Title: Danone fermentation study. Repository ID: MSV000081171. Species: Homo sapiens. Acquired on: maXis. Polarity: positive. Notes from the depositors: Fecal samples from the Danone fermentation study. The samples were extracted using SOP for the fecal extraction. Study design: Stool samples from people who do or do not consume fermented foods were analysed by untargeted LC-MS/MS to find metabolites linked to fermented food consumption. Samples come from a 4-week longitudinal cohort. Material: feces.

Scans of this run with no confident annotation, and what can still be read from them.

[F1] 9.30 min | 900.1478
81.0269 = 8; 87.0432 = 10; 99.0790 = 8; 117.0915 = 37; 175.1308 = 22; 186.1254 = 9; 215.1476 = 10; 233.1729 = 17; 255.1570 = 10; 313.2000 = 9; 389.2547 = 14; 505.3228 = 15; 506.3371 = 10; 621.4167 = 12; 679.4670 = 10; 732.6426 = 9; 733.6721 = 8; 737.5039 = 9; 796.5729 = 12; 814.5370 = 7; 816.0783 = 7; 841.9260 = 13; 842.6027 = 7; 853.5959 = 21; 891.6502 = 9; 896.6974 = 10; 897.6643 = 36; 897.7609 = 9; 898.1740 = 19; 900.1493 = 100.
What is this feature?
By mass alone: 117.0915 C6H13O2+, 87.0432 C4H7O2+.

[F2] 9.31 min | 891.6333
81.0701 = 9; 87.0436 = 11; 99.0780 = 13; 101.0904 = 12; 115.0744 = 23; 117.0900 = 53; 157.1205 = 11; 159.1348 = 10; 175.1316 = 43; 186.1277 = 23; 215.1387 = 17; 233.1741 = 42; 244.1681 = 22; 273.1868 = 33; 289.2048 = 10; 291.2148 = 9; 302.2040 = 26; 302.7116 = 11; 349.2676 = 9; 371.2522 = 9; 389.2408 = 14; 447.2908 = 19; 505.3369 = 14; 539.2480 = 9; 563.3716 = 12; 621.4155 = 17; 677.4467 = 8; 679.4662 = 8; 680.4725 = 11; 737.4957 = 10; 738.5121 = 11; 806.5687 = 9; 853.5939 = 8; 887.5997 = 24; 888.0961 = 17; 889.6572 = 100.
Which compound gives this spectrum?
By mass alone: 87.0436 C4H7O2+, 81.0701 C6H9+.

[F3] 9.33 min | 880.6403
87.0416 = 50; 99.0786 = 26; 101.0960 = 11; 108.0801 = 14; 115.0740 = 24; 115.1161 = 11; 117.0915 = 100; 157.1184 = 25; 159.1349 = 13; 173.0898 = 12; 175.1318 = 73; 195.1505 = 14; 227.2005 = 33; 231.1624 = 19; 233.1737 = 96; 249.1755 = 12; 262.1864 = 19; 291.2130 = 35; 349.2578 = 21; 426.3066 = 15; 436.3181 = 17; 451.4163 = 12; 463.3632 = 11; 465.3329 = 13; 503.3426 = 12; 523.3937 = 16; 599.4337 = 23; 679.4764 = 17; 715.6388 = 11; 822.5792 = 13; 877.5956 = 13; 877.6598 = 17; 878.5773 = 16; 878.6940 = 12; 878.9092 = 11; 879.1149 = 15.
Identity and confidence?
By mass alone: 117.0915 C6H13O2+, 108.0801 C7H10N+.

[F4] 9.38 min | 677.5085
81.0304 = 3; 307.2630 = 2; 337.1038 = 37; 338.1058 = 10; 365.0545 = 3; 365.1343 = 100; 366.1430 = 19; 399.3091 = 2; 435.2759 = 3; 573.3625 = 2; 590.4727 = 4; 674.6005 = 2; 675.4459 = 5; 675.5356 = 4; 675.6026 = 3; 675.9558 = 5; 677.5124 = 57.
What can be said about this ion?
Tentative formulas, best first: C37H74O8P+ (63% of fragment height).

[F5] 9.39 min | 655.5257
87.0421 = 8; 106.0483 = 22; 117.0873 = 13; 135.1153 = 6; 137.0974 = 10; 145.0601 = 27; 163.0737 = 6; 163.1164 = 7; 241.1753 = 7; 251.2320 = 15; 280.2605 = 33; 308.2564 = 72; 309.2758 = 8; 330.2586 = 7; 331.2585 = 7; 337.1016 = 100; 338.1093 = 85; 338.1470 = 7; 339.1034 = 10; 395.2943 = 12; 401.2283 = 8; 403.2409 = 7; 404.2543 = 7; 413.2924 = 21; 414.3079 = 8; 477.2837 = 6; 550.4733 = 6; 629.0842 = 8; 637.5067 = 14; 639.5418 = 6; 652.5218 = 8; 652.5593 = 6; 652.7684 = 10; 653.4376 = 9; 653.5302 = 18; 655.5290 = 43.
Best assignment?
Ion C37H71N2O7+, likely [M+H]+ of C37H70N2O7; structure open.

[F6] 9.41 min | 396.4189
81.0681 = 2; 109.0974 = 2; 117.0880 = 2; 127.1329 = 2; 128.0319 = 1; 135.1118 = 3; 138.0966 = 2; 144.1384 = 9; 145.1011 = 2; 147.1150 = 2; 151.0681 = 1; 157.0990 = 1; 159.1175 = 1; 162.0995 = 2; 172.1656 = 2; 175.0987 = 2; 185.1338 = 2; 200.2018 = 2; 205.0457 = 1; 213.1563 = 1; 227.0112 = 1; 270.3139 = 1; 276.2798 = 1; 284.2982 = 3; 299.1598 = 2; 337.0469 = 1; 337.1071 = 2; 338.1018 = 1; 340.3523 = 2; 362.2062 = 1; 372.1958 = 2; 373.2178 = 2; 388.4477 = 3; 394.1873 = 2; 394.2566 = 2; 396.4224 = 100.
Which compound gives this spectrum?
By mass alone: 145.1011 C11H13+, 144.1384 C8H18NO+, 135.1118 C5H15N2O2+.

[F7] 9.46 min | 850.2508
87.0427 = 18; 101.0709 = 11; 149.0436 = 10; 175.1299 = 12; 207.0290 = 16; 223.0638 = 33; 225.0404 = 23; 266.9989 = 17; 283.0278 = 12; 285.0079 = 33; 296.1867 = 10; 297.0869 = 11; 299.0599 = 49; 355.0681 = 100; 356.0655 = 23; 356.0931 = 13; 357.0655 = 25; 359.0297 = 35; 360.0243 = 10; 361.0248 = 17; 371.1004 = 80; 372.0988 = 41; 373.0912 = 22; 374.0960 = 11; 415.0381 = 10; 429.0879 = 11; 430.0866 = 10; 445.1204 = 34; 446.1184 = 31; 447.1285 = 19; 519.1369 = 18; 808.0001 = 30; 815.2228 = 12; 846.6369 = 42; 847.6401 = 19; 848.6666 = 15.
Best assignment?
Reads as siloxane background ion. (p = 0.95)

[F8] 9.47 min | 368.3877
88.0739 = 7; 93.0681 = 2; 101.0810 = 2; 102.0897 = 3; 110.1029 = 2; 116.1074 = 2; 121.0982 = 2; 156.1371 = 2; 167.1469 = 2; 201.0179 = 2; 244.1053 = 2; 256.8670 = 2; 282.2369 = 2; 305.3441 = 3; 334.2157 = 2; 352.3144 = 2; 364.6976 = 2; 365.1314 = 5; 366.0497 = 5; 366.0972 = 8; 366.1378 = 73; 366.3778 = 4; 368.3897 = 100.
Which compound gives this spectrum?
Ion formula probably C24H50NO+. This spectrum alone may not be enough to confirm it.

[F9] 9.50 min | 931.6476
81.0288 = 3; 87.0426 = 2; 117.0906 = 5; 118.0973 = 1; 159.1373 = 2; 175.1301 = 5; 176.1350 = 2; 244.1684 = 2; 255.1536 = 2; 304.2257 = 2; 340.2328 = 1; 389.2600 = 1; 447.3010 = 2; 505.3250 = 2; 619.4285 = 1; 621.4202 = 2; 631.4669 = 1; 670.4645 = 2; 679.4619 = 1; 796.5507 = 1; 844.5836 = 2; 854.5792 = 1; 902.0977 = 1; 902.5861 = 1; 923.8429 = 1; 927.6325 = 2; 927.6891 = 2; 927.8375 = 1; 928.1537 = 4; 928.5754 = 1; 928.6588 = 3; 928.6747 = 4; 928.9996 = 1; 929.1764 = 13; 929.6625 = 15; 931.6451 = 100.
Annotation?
By mass alone: 118.0973 C4H12N3O+, 87.0426 C4H7O2+.

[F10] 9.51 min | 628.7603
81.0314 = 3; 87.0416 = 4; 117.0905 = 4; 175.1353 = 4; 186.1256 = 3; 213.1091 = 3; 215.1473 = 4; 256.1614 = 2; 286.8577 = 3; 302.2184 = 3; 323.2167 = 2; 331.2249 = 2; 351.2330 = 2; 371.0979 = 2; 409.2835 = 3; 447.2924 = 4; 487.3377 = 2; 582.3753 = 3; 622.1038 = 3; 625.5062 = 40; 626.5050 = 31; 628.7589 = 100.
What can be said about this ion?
Reads as inorganic or metal-containing ion. A better scan would help confirm this. (p = 0.78)

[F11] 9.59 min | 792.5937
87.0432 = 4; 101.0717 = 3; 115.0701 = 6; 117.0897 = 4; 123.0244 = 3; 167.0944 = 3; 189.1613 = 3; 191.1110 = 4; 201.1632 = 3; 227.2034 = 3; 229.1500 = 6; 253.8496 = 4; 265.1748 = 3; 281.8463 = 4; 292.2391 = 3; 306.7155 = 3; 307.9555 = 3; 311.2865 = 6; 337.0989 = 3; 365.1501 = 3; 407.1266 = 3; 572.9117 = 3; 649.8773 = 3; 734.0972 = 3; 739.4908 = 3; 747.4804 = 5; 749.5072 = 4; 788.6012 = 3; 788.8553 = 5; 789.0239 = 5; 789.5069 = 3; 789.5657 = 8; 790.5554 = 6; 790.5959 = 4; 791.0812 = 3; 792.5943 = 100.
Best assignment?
Ion formula probably C44H83NNaO9+. This ion alone may not settle the call.

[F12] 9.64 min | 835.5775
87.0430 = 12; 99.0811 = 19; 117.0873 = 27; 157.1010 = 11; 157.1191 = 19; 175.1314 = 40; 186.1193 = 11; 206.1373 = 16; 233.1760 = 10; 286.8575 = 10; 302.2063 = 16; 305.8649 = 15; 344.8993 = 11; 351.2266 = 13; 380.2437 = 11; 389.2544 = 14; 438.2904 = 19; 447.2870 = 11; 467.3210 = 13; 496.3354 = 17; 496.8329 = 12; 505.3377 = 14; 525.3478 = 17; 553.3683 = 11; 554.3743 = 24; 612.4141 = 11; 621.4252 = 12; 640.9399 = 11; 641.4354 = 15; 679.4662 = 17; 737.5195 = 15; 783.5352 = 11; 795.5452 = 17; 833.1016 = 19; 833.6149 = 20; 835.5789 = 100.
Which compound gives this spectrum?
By mass alone: 157.1010 C12H13+, 99.0811 C6H11O+, 87.0430 C4H7O2+.

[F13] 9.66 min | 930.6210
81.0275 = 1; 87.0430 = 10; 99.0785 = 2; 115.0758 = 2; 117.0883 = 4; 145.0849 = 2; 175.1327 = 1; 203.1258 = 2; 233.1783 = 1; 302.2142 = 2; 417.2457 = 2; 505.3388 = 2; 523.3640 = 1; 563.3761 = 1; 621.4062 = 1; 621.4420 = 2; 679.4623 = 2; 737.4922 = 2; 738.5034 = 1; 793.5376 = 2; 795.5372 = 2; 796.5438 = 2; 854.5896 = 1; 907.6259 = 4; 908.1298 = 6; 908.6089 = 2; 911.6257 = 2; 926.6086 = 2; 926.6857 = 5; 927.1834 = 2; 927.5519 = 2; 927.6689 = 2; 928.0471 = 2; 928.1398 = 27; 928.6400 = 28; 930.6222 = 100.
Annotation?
By mass alone: 115.0758 C6H11O2+, 87.0430 C4H7O2+.

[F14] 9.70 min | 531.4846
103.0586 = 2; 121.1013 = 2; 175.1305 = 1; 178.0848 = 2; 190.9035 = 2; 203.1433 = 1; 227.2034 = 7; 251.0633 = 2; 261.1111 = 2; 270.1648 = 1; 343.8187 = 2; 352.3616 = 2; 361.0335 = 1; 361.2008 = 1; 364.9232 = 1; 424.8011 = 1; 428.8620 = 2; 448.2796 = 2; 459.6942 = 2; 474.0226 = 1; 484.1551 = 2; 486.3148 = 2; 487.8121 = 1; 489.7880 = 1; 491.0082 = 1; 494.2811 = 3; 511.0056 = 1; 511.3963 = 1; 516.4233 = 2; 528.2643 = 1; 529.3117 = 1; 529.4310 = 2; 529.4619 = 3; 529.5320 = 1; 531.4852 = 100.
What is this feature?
Composition C32H64N2NaO2+; not identified further. This ion alone may not settle the call.

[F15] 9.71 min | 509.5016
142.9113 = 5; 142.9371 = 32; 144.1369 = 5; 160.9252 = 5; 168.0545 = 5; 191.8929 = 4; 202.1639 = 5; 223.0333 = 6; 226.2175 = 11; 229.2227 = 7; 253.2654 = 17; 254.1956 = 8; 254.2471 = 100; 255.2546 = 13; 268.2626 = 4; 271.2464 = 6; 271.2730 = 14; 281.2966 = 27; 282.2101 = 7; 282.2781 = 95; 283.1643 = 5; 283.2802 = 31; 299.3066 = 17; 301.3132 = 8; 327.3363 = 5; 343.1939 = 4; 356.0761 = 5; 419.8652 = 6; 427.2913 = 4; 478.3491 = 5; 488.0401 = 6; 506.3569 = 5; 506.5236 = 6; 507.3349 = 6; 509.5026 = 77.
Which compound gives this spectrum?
[M+H]+ of C32H64N2O2; a weak lead is N-[2-(tetradecanoylamino)ethyl]hexadecanamide, CCCCCCCCCCCCCCCC(=O)NCCNC(=O)CCCCCCCCCCCCC or something close to it. A better scan would help confirm this. (p = 0.55).
Possible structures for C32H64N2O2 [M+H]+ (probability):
  55% N-[2-(tetradecanoylamino)ethyl]hexadecanamide, CCCCCCCCCCCCCCCC(=O)NCCNC(=O)CCCCCCCCCCCCC
  45% something else
Peak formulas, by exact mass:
  144.1369 C8H18NO+
  254.2471 C16H32NO+
  268.2626 C17H34NO+
  271.2730 C16H35N2O+
  282.2781 C18H36NO+
  299.3066 C18H39N2O+
  327.3363 C20H43N2O+
  509.5026 precursor

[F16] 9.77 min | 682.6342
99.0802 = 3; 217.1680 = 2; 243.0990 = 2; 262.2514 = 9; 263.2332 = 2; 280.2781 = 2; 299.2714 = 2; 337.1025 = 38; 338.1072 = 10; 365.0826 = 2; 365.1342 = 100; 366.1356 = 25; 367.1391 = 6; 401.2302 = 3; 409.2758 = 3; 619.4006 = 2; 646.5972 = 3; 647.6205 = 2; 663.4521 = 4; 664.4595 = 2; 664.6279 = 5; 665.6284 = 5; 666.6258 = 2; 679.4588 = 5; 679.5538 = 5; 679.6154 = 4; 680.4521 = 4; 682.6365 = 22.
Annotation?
Composition C42H84NO5+; not identified further.
